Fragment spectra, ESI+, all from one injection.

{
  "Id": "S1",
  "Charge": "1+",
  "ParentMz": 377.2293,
  "ions": [[85.101, 5, "C6H13+"], [89.060, 10, "C4H9O2+"], [100.076, 14, "C5H10NO+"], [133.086, 4, "C6H13O3+"], [151.097, 18, "C6H15O4+"], [156.138, 100, "C9H18NO+"], [157.142, 10], [179.092, 9, "C7H15O5+"]]
}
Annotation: C17H33N2O7+; most likely C17H32N2O7 as [M+H]+. No structure assigned. A better scan would help confirm this. Observed at 2.7 min.

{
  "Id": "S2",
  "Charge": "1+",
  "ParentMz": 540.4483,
  "ions": [[85.101, 14, "C6H13+"], [89.060, 100], [117.091, 4], [133.086, 60], [177.112, 16], [283.174, 3], [283.282, 3], [285.279, 4], [327.201, 13, "C14H31O8+"], [371.163, 7], [523.420, 9, "C28H59O8+ (loss of NH3)"]]
}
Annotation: [M+NH4]+ of C28H58O8; a weak lead is CCCCCCCCCCCCCCOCCOCCOCCOCCOCCOCCOCCO or something close to it. Likely class: Organooxygen compounds. Observed at 2.7 min.
Candidates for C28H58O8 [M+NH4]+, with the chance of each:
0.52 CCCCCCCCCCCCCCOCCOCCOCCOCCOCCOCCOCCO
0.48 none of these

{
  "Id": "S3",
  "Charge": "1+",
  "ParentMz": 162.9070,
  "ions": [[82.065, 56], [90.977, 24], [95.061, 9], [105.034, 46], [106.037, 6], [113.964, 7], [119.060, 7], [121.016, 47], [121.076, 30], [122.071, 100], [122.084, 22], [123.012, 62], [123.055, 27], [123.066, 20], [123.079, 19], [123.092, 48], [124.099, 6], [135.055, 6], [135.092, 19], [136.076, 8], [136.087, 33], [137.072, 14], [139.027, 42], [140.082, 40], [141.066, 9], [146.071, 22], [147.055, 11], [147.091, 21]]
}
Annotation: No confident match or formula. Observed at 2.7 min.

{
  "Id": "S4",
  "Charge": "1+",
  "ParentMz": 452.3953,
  "ions": [[83.086, 4], [85.101, 12, "C6H13+"], [89.060, 100], [90.063, 4], [97.101, 4, "C7H13+"], [99.117, 3], [107.070, 3], [133.086, 63], [134.089, 4], [151.096, 7, "C6H15O4+"], [155.071, 3], [177.112, 12], [195.123, 5, "C8H19O5+"], [239.149, 37, "C10H23O6+"], [240.153, 4], [284.814, 3], [371.163, 5], [435.368, 20, "C24H51O6+ (loss of NH3)"], [436.372, 5], [447.346, 4]]
}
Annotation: [M+NH4]+ of C24H50O6; a weak lead is CCCCCCCCCCCCCCOCCOCCOCCOCCOCCO or something close to it. Likely class: Organooxygen compounds. Observed at 2.7 min.
Candidates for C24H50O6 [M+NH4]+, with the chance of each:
0.62 CCCCCCCCCCCCCCOCCOCCOCCOCCOCCO
0.38 none of these

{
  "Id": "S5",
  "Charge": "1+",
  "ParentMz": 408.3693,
  "ions": [[85.101, 17, "C6H13+"], [89.060, 100], [90.063, 5], [107.070, 7, "C4H11O3+"], [113.000, 4], [133.086, 50], [134.089, 4], [151.097, 7, "C6H15O4+"], [156.139, 11, "C9H18NO+"], [169.026, 6], [177.112, 11], [195.123, 60, "C8H19O5+"], [196.126, 6], [391.342, 27, "C22H47O5+ (loss of NH3)"], [392.345, 11]]
}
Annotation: [M+NH4]+ of C22H46O5; a weak lead is 2-[2-[2-(2-tetradecoxyethoxy)ethoxy]ethoxy]ethanol, CCCCCCCCCCCCCCOCCOCCOCCOCCO or something close to it. Likely class: Organooxygen compounds. Observed at 2.7 min.
Candidates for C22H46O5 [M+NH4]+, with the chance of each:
0.69 2-[2-[2-(2-tetradecoxyethoxy)ethoxy]ethoxy]ethanol, CCCCCCCCCCCCCCOCCOCCOCCOCCO
0.31 none of these

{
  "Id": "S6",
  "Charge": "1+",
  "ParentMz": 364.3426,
  "ions": [[85.101, 18, "C6H13+"], [89.060, 100], [90.063, 4], [107.070, 5, "C4H11O3+"], [133.086, 24], [151.097, 91, "C6H15O4+"], [152.100, 5], [184.889, 5], [347.317, 11, "C20H43O4+ (loss of NH3)"]]
}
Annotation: [M+NH4]+ of C20H42O4; a weak lead is 2-[2-(2-tetradecoxyethoxy)ethoxy]ethanol, CCCCCCCCCCCCCCOCCOCCOCCO or something close to it. Likely class: Organooxygen compounds. Observed at 2.7 min.
Candidates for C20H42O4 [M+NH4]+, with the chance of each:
0.61 2-[2-(2-tetradecoxyethoxy)ethoxy]ethanol, CCCCCCCCCCCCCCOCCOCCOCCO
0.39 none of these

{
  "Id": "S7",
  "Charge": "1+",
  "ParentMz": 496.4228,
  "ions": [[85.101, 18, "C6H13+"], [89.060, 100], [133.086, 59], [155.010, 20], [177.112, 13], [283.176, 18, "C12H27O7+"], [345.059, 5], [374.195, 5], [450.970, 5], [474.394, 4], [479.399, 7]]
}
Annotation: [M+NH4]+ of C26H54O7; a weak lead is 3,6,9,12,15,18-Hexaoxadotriacontan-1-ol, CCCCCCCCCCCCCCOCCOCCOCCOCCOCCOCCO or something close to it. Likely class: Organooxygen compounds. Observed at 2.7 min.
Candidates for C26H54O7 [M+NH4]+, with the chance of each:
0.56 3,6,9,12,15,18-Hexaoxadotriacontan-1-ol, CCCCCCCCCCCCCCOCCOCCOCCOCCOCCOCCO
0.44 none of these

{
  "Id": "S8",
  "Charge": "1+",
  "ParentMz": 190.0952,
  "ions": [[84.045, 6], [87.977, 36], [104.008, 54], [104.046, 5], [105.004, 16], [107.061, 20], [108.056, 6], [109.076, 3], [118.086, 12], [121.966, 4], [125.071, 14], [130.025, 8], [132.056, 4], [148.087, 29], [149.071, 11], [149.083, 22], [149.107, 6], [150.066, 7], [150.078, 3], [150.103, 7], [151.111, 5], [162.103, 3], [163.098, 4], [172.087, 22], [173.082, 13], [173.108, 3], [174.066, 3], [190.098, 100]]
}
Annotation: C10H12N3O+; most likely C10H11N3O as [M+H]+. No structure assigned. Observed at 2.8 min.

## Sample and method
Acquired on: Q Exactive
Study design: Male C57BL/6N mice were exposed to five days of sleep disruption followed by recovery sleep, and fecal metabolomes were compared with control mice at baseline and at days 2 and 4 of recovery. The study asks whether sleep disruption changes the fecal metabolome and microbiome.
Method: C18 UHPLC, Q Exactive, positive mode
Run type: blank
Project: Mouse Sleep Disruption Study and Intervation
